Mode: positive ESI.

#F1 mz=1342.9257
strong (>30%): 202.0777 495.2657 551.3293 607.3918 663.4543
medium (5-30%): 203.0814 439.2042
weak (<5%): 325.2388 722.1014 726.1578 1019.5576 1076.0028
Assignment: Composition C84H130NO8P2+; not identified further. This ion alone may not settle the call. tR 12.2 min.

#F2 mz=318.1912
strong (>30%): 97.0648 [C6H9O+] 202.0777
medium (5-30%): 95.0856 [C7H11+] 99.0440 [C5H7O2+] 99.0805 [C6H11O+] 101.0596 [C5H9O2+] 109.0649 [C7H9O+] 109.1011 [C8H13+] 113.0598 [C6H9O2+] 115.0752 [C6H11O2+] 123.0806 125.0596 [C7H9O2+] 125.0963 [C8H13O+] 137.0962 [C9H13O+] 155.1067 [C9H15O2+] 157.0860 [C8H13O3+] 165.0909 [C10H13O2+] 169.0861 [C9H13O3+] 183.1013 [C10H15O3+] 203.0821 283.1535 [C15H23O5+ loss of H2O + NH3] 318.1886 [C15H28NO6+ precursor]
Assignment: Best ion formula, uncertain: C15H28NO6+. This spectrum alone may not be enough to confirm it. (p = 0.80). tR 12.1 min.

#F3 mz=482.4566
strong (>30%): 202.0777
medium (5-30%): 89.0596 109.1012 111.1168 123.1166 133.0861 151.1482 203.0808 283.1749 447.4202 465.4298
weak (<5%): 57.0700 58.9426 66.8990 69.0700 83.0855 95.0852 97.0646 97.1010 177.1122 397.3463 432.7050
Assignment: Ion C30H60NO3+, likely [M+NH4]+ of C30H56O3; structure open. tR 12.2 min.

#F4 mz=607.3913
strong (>30%): 439.2033 [C26H32O4P+] 495.2659 [C30H40O4P+] 551.3284 [C34H48O4P+ loss of C4H8]
medium (5-30%): 202.0777 327.0781 [C18H16O4P+] 383.1407 [C22H24O4P+] 607.3909 [C38H56O4P+ precursor]
weak (<5%): 203.0833
Assignment: Ion C38H56O4P+, likely [M+H]+ of C38H55O4P; structure open. Likely class: Organic phosphoric acids and derivatives. (p = 0.87). tR 12.1 min.
Candidates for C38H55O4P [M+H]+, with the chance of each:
0.16 CC(C)(C)c1ccc(OP(=O)(Oc2ccc(C(C)(C)C)cc2C(C)(C)C)Oc2ccc(C(C)(C)C)cc2C(C)(C)C)cc1 (in silico)
0.04 (2-tert-butylphenyl) bis(2,4-ditert-butylphenyl) phosphate, CC(C)(C)c1ccc(OP(=O)(Oc2ccccc2C(C)(C)C)Oc2ccc(C(C)(C)C)cc2C(C)(C)C)c(C(C)(C)C)c1
0.80 not listed

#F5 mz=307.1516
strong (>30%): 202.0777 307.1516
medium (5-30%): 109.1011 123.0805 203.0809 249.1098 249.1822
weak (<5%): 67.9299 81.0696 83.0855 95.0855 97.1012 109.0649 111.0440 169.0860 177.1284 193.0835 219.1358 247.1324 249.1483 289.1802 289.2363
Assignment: Best ion formula, uncertain: C15H24NaO5+. tR 12.1 min.

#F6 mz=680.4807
strong (>30%): 202.0777 495.2655 [C30H40O4P+] 607.3906 [C38H56O4P+ loss of C4H11N] 663.4542 [C42H64O4P+ loss of NH3]
medium (5-30%): 203.0811 439.2039 [C26H32O4P+] 551.3286 [C34H48O4P+]
weak (<5%): 95.8769 107.1388 186.1277 278.0490 365.8766
Assignment: Best ion formula, uncertain: C42H67NO4P+. (p = 0.78). tR 12.1 min.

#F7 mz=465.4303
strong (>30%): 69.0698 [C5H9+] 95.0855 [C7H11+] 109.1011 [C8H13+] 123.1168 [C9H15+] 151.1483 [C11H19+] 202.0777 447.4196 [C30H55O2+ loss of H2O]
medium (5-30%): 57.0698 [C4H9+] 81.0698 [C6H9+] 83.0855 [C6H11+] 97.1012 [C7H13+] 111.0804 [C7H11O+] 111.1167 [C8H15+] 121.1012 [C9H13+] 125.1326 [C9H17+] 137.0962 [C9H13O+] 137.1325 [C10H17+] 163.1481 [C12H19+] 191.1794 [C14H23+] 203.0811 429.4077 465.4289 [C30H57O3+ precursor]
Assignment: Ion C30H57O3+, likely [M+H]+ of C30H56O3; structure open. (p = 0.72). tR 12.1 min.

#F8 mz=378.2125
strong (>30%): 202.0777
medium (5-30%): 71.0489 [C4H7O+] 97.0648 [C6H9O+] 99.0439 [C5H7O2+] 101.0597 [C5H9O2+] 111.0804 [C7H11O+] 113.0598 [C6H9O2+] 115.0755 [C6H11O2+] 123.0803 203.0810
weak (<5%): 55.0542 57.0335 [C3H5O+] 59.0492 69.0699 79.0544 85.0651 94.9697 104.9110 125.0601 181.1233 188.1153 199.1966
Assignment: Best ion formula, uncertain: C17H32NO8+. (p = 0.59). tR 12.2 min.
Candidates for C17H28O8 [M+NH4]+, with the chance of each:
0.19 C(OCC(COCC1CO1)(COCC1CO1)COCC1CO1)C1CO1
0.81 not listed

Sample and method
Acquired on: Orbitrap Exploris 480
Method: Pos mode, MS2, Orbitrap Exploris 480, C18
Run type: blank
Data set: DOM Interlab Ring Trial LCMS - Lab 26
